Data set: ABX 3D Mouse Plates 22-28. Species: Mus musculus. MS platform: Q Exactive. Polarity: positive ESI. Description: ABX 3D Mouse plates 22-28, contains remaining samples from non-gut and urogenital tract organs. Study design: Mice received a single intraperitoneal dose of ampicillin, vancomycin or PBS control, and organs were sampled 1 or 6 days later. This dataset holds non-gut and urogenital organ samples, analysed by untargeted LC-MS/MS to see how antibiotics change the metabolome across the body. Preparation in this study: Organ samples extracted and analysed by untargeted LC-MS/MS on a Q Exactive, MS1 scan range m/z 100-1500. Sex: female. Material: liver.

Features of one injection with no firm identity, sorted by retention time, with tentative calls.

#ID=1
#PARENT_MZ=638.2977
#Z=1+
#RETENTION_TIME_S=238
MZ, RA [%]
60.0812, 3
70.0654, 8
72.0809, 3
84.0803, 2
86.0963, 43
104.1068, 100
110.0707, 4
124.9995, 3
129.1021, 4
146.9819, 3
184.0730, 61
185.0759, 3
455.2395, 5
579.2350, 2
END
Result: Small ions: 104.1068 C5H14NO+, 86.0963 C5H12N+, 70.0654 C4H8N+.

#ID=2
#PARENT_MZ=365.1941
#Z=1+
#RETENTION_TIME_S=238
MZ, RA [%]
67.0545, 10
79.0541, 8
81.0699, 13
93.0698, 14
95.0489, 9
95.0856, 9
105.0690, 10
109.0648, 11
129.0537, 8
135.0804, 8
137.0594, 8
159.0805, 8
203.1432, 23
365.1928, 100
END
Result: Small ions: 135.0804 C9H11O+, 109.0648 C7H9O+, 95.0856 C7H11+, 95.0489 C6H7O+, 93.0698 C7H9+, 81.0699 C6H9+, 79.0541 C6H7+, 67.0545 C5H7+. Tentative formulas, best first: C20H29O6+, score 0.32.

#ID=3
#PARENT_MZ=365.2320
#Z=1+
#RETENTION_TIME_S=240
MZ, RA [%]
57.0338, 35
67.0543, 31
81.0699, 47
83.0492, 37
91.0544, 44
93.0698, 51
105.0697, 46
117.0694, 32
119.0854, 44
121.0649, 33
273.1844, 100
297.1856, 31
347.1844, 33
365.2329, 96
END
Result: Likely formula C21H32O5 ([M+H]+, ion C21H33O5+). (p = 0.70).
Peak assignments: 365.2329 precursor; 297.1856 C20H25O2+; 273.1844 C18H25O2+; 121.0649 C8H9O+; 119.0854 C9H11+; 117.0694 C9H9+; 105.0697 C8H9+; 93.0698 C7H9+; 91.0544 C7H7+; 83.0492 C5H7O+; 81.0699 C6H9+; 67.0543 C5H7+; 57.0338 C3H5O+

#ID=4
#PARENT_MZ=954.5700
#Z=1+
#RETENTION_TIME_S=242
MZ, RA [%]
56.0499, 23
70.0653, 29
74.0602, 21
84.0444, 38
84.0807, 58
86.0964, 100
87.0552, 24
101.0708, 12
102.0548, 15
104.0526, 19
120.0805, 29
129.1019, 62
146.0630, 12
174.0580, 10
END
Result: Small ions: 129.1019 C6H13N2O+, 120.0805 C8H10N+, 102.0548 C4H8NO2+, 101.0708 C4H9N2O+, 87.0552 C3H7N2O+, 86.0964 C5H12N+, 84.0807 C5H10N+, 84.0444 C4H6NO+, 74.0602 C3H8NO+, 70.0653 C4H8N+, 56.0499 C3H6N+.

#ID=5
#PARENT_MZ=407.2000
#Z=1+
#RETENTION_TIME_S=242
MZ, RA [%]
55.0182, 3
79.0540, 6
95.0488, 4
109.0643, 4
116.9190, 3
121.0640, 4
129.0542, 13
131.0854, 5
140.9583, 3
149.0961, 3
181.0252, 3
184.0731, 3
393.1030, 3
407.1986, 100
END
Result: Small ions: 149.0961 C10H13O+, 131.0854 C10H11+, 129.0542 C6H9O3+, 109.0643 C7H9O+, 95.0488 C6H7O+, 79.0540 C6H7+, 55.0182 C3H3O+.

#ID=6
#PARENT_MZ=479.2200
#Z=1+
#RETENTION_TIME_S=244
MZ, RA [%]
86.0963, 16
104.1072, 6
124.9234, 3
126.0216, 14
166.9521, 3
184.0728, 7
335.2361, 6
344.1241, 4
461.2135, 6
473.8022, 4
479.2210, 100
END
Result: Small ions: 104.1072 C5H14NO+, 86.0963 C5H12N+. Tentative formulas, best first: C24H35N2O6S+, score 0.10.

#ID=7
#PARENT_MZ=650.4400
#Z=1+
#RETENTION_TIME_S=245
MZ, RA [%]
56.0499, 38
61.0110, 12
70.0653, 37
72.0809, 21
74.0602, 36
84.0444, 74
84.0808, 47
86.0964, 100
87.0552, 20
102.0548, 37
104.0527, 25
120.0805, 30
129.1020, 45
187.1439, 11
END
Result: Small ions: 129.1020 C6H13N2O+, 120.0805 C8H10N+, 102.0548 C4H8NO2+, 87.0552 C3H7N2O+, 86.0964 C5H12N+, 84.0808 C5H10N+, 84.0444 C4H6NO+, 74.0602 C3H8NO+, 72.0809 C4H10N+, 70.0653 C4H8N+, 56.0499 C3H6N+.

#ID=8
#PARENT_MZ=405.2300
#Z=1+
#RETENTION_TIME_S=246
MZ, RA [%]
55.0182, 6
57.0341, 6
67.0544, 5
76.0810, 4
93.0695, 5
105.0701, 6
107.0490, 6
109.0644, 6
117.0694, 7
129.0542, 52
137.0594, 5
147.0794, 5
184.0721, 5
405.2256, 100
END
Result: Small ions: 129.0542 C6H9O3+, 117.0694 C9H9+, 109.0644 C7H9O+, 107.0490 C7H7O+, 105.0701 C8H9+, 93.0695 C7H9+, 67.0544 C5H7+, 55.0182 C3H3O+.

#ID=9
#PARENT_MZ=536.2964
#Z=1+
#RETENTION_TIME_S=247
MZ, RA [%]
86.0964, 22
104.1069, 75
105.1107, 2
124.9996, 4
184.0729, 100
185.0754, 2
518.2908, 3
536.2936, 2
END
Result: Tentative formulas, best first: C25H47NO9P+, score 0.51. The first would be C25H46NO9P as [M+H]+. Assuming C25H47NO9P+: main product ions: 184.0729 C5H15NO4P+, 104.1069 C5H14NO+, 86.0964 C5H12N+.

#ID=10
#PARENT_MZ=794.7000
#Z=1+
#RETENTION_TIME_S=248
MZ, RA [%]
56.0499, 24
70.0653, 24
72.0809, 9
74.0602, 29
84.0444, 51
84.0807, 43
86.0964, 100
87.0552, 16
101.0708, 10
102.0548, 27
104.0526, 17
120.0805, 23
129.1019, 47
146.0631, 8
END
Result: Small ions: 129.1019 C6H13N2O+, 120.0805 C8H10N+, 102.0548 C4H8NO2+, 101.0708 C4H9N2O+, 87.0552 C3H7N2O+, 86.0964 C5H12N+, 84.0807 C5H10N+, 84.0444 C4H6NO+, 74.0602 C3H8NO+, 72.0809 C4H10N+, 70.0653 C4H8N+, 56.0499 C3H6N+.

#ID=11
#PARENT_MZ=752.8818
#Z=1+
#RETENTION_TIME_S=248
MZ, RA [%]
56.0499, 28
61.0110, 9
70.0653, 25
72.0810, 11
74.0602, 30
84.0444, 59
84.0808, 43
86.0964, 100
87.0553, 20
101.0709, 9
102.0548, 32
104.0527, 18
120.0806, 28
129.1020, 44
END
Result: Small ions: 129.1020 C6H13N2O+, 120.0806 C8H10N+, 102.0548 C4H8NO2+, 101.0709 C4H9N2O+, 87.0553 C3H7N2O+, 86.0964 C5H12N+, 84.0808 C5H10N+, 84.0444 C4H6NO+, 74.0602 C3H8NO+, 72.0810 C4H10N+, 70.0653 C4H8N+, 56.0499 C3H6N+.

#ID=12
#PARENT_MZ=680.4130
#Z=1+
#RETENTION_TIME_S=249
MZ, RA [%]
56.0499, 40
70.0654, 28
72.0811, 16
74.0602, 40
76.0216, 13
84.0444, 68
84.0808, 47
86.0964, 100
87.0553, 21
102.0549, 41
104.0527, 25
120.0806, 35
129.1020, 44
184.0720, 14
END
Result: Small ions: 129.1020 C6H13N2O+, 120.0806 C8H10N+, 102.0549 C4H8NO2+, 87.0553 C3H7N2O+, 86.0964 C5H12N+, 84.0808 C5H10N+, 84.0444 C4H6NO+, 74.0602 C3H8NO+, 72.0811 C4H10N+, 70.0654 C4H8N+, 56.0499 C3H6N+.

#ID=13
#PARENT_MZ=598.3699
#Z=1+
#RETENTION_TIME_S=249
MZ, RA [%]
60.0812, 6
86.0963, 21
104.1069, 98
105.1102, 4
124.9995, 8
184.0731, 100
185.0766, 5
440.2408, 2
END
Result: Likely formula C28H56NO10P ([M+H]+, ion C28H57NO10P+). Class: Glycerophospholipids. (p = 0.79).
Peak assignments: 184.0731 C5H15NO4P+; 124.9995 C2H6O4P+; 104.1069 C5H14NO+; 86.0963 C5H12N+; 60.0812 C3H10N+

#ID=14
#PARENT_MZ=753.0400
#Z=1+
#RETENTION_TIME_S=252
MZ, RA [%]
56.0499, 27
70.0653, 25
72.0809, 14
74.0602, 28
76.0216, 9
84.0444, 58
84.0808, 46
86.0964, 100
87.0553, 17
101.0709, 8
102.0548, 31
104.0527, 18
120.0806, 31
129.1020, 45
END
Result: Small ions: 129.1020 C6H13N2O+, 120.0806 C8H10N+, 102.0548 C4H8NO2+, 101.0709 C4H9N2O+, 87.0553 C3H7N2O+, 86.0964 C5H12N+, 84.0808 C5H10N+, 84.0444 C4H6NO+, 74.0602 C3H8NO+, 72.0809 C4H10N+, 70.0653 C4H8N+, 56.0499 C3H6N+.

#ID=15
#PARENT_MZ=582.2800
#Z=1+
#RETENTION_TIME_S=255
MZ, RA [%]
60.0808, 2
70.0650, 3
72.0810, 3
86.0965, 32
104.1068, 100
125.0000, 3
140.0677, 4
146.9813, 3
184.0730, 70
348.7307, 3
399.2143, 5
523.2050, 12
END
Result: Small ions: 104.1068 C5H14NO+, 86.0965 C5H12N+.
